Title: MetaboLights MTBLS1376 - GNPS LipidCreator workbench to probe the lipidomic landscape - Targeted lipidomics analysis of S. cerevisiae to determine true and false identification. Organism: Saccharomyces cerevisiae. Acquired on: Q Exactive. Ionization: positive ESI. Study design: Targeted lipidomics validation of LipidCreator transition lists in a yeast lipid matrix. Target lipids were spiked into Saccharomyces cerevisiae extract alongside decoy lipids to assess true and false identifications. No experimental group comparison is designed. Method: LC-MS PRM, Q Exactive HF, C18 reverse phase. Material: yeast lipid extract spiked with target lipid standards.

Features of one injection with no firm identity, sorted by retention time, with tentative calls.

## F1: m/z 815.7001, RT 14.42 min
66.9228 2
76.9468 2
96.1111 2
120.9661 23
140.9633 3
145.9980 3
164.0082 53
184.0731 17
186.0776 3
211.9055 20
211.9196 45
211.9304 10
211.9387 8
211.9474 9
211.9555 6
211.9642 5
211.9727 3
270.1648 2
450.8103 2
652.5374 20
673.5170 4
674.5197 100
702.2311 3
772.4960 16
Best ion formula, uncertain: C47H96N2O6P+. Much of the strong signal is not assigned to this ion.

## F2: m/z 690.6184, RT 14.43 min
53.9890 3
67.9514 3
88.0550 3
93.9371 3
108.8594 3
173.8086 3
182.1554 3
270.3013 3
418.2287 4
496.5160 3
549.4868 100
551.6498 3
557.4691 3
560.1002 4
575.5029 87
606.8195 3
Likely inorganic or metal-containing ion. This scan alone may not settle the call. Confidence 0.78.

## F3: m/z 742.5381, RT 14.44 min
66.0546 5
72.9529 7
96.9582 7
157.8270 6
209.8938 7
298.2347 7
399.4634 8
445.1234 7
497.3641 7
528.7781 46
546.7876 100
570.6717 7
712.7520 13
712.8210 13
Best ion formula, uncertain: C41H77NO8P+. This scan alone may not settle the call. Much of the strong signal is not assigned to this ion.

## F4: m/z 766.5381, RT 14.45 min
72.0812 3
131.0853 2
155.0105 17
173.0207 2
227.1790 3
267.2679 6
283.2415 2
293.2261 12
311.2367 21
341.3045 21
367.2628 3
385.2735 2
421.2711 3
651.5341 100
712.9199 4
Best ion formula, uncertain: C43H77NO8P+. Class: Glycerophospholipids. Confidence 0.89.
Fragment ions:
- 155.0105 C3H8O5P+
- 267.2679 C18H35O+
- 293.2261 C22H29+
- 311.2367 C22H31O+
- 341.3045 C21H41O3+
- 651.5341 C39H74NO4P+•

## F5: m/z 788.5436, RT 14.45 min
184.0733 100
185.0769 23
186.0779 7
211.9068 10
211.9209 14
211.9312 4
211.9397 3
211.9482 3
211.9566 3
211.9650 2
Likely formula C42H78NO10P ([M+H]+, ion C42H79NO10P+). Class: Glycerophospholipids. Confidence 0.79.
Fragment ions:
- 184.0733 C5H15NO4P+

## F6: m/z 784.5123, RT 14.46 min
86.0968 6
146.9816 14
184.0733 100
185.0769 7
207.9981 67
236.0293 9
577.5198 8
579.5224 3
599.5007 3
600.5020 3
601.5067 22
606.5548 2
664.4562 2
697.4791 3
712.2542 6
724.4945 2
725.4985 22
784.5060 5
Tentatively the lipid PS 36:4 (C42H74NO10P, [M+H]+). Confidence 0.57.
Fragment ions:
- 86.0968 C5H12N+
- 184.0733 C5H15NO4P+
- 577.5198 C37H69O4+
- 601.5067 C38H67NO4+•
- 725.4985 C40H72NO8P+•
- 784.5060 precursor

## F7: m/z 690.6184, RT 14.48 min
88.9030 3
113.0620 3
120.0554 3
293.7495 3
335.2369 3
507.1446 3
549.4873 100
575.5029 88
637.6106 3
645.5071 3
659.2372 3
Likely inorganic or metal-containing ion. This scan alone may not settle the call. Confidence 0.78.

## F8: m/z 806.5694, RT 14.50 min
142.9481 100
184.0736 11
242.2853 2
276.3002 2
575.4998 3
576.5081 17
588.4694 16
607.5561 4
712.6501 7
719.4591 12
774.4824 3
Ion formula C46H81NO8P+; adduct and structure open. Much of the strong signal is not assigned to this ion.

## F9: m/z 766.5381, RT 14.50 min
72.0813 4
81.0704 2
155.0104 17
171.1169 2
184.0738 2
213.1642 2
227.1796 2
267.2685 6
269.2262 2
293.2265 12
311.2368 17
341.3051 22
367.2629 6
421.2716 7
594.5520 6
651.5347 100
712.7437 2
Best ion formula, uncertain: C43H77NO8P+. Class: Glycerophospholipids. Confidence 0.89.
Fragment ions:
- 155.0104 C3H8O5P+
- 267.2685 C18H35O+
- 293.2265 C22H29+
- 311.2368 C22H31O+
- 341.3051 C21H41O3+
- 367.2629 C25H35O2+
- 421.2716 C21H42O6P+
- 651.5347 C39H74NO4P+•

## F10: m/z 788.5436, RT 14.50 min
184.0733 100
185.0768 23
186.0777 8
Likely the lipid PS 36:2 (C42H78NO10P, [M+H]+). Confidence 0.84.
Fragment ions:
- 184.0733 C5H15NO4P+

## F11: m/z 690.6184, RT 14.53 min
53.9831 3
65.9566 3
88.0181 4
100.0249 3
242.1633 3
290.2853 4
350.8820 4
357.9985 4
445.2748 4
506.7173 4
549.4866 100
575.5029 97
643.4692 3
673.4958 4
Likely inorganic or metal-containing ion. This scan alone may not settle the call. Confidence 0.78.

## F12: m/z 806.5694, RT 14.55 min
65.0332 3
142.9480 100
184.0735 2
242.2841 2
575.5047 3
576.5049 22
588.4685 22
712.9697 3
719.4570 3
Ion formula C46H81NO8P+; adduct and structure open. Much of the strong signal is not assigned to this ion.

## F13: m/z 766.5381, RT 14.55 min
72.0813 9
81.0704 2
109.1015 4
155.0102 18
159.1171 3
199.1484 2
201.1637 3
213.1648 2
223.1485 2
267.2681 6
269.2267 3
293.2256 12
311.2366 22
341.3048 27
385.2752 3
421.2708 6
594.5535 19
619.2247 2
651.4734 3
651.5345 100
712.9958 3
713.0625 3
Best ion formula, uncertain: C43H77NO8P+. Class: Glycerophospholipids. Confidence 0.89.
Fragment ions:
- 155.0102 C3H8O5P+
- 267.2681 C18H35O+
- 311.2366 C22H31O+
- 341.3048 C21H41O3+
- 421.2708 C21H42O6P+
- 651.5345 C39H74NO4P+•

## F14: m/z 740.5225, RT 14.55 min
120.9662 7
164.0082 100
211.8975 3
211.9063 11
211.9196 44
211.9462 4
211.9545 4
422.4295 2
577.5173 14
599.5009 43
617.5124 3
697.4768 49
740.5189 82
Likely formula C39H76NO8P ([M+Na]+, ion C39H76NNaO8P+). Class: Glycerophospholipids. This scan alone may not settle the call. Confidence 0.78.
Fragment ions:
- 164.0082 C2H8NNaO4P+
- 577.5173 C35H70NaO4+ (loss of C4H6NO4P)
- 599.5009 C37H68NaO4+ (loss of C2H8NO4P)
- 697.4768 C37H71NaO8P+ (loss of C2H5N)
- 740.5189 precursor

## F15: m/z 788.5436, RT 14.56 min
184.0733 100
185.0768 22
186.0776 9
Likely the lipid PS 36:2 (C42H78NO10P, [M+H]+). Confidence 0.84.
Fragment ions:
- 184.0733 C5H15NO4P+

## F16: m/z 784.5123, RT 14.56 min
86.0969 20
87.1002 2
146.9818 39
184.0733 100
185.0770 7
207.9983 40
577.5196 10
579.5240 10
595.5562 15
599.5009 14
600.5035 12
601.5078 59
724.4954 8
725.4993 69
Tentatively the lipid PS 36:4 (C42H74NO10P, [M+H]+). Confidence 0.58.
Fragment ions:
- 86.0969 C5H12N+
- 184.0733 C5H15NO4P+
- 577.5196 C37H69O4+
- 601.5078 C38H67NO4+•
- 725.4993 C40H72NO8P+•

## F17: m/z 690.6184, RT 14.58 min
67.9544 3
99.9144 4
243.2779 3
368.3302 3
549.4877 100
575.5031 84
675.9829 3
Likely inorganic or metal-containing ion. This scan alone may not settle the call. Confidence 0.78.

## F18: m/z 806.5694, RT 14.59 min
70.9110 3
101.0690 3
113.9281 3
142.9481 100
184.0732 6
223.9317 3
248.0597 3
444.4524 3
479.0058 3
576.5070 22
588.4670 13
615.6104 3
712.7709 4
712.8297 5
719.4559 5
Ion formula C46H81NO8P+; adduct and structure open. Much of the strong signal is not assigned to this ion.

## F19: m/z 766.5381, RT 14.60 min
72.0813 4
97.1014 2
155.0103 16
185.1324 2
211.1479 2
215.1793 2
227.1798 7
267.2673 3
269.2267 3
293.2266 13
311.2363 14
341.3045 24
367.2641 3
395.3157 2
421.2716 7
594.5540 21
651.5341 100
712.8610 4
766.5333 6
Best ion formula, uncertain: C43H77NO8P+. Class: Glycerophospholipids. Confidence 0.89.
Fragment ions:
- 155.0103 C3H8O5P+
- 227.1798 C17H23+
- 293.2266 C22H29+
- 311.2363 C22H31O+
- 341.3045 C21H41O3+
- 421.2716 C21H42O6P+
- 651.5341 C39H74NO4P+•
- 766.5333 precursor
